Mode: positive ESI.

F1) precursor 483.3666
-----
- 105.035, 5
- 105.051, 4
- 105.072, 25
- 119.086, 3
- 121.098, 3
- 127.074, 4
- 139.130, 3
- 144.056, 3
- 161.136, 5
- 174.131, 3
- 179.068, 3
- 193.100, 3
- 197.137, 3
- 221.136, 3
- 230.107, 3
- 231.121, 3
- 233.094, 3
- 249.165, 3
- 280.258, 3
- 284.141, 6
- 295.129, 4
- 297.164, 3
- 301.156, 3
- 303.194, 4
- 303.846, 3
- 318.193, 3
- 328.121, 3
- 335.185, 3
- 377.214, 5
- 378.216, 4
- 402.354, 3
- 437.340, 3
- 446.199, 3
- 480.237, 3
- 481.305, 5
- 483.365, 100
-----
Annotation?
Fragments with one fitting formula: 119.086 C9H11+. Formula: undetermined. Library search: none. Elutes at 8.3 min.

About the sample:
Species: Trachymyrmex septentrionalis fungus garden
Mass spectrometer: maXis
Study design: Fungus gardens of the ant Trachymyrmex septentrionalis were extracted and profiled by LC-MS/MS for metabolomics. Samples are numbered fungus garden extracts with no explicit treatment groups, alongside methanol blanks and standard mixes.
Sample: extract: DCM:MeOH 2:1; material: fungus garden; method: C18 UHPLC, maXis Q-TOF ESI
Title: 20180213 NSF FGA metadata MassIVE
Tags: Fungus-growing Ants, Trachymyrmex septentrionalis
MassIVE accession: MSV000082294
